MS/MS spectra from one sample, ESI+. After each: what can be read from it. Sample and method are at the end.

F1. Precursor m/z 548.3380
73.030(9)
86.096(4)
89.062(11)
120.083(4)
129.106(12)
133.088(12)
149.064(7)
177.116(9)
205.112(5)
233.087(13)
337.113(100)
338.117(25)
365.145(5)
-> Small ions: 89.062 C4H9O2+, 73.030 C3H5O2+. Elutes at 211 s.

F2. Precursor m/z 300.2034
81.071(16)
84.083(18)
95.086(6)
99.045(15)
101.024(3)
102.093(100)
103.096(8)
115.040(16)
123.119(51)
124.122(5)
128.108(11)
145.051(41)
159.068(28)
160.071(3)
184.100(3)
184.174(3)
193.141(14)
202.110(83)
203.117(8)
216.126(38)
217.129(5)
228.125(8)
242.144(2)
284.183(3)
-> Probably not a sample metabolite as such: magnesium adduct ion, MgC12H31NO4Na+. Estimated probability 0.56. Elutes at 180 s.

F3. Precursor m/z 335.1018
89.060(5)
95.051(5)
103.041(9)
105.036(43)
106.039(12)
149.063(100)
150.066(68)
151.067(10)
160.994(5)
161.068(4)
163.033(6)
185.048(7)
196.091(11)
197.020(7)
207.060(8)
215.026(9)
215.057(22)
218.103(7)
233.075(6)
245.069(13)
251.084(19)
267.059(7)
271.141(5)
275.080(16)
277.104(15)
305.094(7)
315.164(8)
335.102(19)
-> Neutral losses: C2H4O2 to 275.080. Small ions: 89.060 C4H9O2+. Elutes at 208 s.

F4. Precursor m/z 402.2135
73.030(5) [C3H5O2+]
81.070(7) [C6H9+]
101.025(4) [C4H5O3+]
102.093(11) [C5H12NO+]
105.036(24)
115.962(8)
123.118(29) [C9H15+]
124.123(6)
133.970(9)
145.051(40) [C6H9O4+]
149.059(8) [C9H9O2+]
163.076(8) [C10H11O2+]
179.004(5)
197.015(6)
202.108(100) [C9H16NO4+]
203.111(14)
215.023(8)
399.305(5)
402.213(16) [C19H32NO8+ (precursor)]
-> C19H32NO8+; most likely C19H31NO8 as [M+H]+. No structure assigned. A better scan would help confirm this. Estimated probability 0.92. Elutes at 143 s.
Chance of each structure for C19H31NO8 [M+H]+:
  CC1(C)CC(OC(=O)CCC(=O)O)CC(C)(C)N1CCOC(=O)CCC(=O)O (in silico): 20%
  none of these: 80%

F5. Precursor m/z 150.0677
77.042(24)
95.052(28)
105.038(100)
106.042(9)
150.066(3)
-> Best ion formula, uncertain: C7H8N3O+. A better scan would help confirm this. Some main peaks are unassigned, so the spectrum may be mixed. Elutes at 241 s.

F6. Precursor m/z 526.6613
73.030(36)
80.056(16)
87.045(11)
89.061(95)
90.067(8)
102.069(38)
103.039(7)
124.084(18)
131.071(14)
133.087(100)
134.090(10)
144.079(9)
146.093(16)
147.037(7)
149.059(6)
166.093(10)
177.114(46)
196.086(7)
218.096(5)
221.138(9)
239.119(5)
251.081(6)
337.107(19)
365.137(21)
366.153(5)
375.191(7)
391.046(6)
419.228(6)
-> Small ions: 89.061 C4H9O2+, 87.045 C4H7O2+, 73.030 C3H5O2+. Elutes at 262 s.

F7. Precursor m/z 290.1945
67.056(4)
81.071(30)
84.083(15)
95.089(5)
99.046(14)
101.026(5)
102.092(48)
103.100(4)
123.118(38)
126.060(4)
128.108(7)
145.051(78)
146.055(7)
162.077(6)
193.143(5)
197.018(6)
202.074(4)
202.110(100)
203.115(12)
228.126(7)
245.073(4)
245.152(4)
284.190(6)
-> Small ions: 123.118 C9H15+, 81.071 C6H9+. Elutes at 177 s.

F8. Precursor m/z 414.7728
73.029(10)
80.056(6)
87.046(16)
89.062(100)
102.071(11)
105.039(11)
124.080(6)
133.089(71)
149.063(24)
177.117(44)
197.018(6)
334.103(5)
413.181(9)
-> Small ions: 87.046 C4H7O2+, 73.029 C3H5O2+. Elutes at 224 s.

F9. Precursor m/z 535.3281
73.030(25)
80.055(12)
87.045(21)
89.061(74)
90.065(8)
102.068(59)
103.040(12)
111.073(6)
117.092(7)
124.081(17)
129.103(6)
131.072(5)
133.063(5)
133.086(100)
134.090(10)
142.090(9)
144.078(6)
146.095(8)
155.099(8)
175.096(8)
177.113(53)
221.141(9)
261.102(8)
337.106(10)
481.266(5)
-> Small ions: 89.061 C4H9O2+, 87.045 C4H7O2+, 73.030 C3H5O2+. Elutes at 263 s.

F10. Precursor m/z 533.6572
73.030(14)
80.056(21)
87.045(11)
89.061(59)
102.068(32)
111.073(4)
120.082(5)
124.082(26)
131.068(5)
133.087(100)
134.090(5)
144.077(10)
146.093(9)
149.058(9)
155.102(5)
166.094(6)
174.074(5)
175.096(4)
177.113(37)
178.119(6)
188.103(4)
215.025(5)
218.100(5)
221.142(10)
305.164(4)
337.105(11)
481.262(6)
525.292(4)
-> Small ions: 89.061 C4H9O2+, 87.045 C4H7O2+, 73.030 C3H5O2+. Elutes at 262 s.

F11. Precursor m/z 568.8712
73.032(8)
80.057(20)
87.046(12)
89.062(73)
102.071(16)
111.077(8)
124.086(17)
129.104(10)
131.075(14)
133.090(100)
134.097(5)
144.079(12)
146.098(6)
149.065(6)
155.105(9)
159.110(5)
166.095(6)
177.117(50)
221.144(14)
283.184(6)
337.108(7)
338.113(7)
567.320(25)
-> Small ions: 129.104 C6H13N2O+, 87.046 C4H7O2+. Elutes at 244 s.

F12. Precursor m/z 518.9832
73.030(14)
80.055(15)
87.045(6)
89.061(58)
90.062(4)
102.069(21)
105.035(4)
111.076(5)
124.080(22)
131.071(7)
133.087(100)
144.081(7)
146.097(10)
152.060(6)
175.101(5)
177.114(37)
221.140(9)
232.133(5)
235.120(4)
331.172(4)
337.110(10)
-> Small ions: 89.061 C4H9O2+, 87.045 C4H7O2+, 73.030 C3H5O2+. Elutes at 261 s.

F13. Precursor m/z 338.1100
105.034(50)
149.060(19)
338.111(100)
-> Likely Diethylene glycol dibenzoate, O=C(OCCOCCOC(=O)c1ccccc1)c1ccccc1 (C18H18O5, [M+Na]+). The selected precursor is its M+1 isotope peak. Estimated probability 0.73. Elutes at 123 s.

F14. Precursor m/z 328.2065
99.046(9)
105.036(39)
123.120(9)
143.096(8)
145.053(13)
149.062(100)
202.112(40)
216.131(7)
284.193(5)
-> Candidate ion formulas, none certain: C16H30N3O2S+, score 0.10. Small ions: 99.046 C5H7O2+. Elutes at 201 s.

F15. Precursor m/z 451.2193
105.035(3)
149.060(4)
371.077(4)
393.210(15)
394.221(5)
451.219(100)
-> Candidate ion formulas, none certain: C20H35O11+, score 0.28. Elutes at 165 s.

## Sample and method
MS platform: maXis
Method: C18 RP-UPLC maXis Impact positive mode
Run type: blank
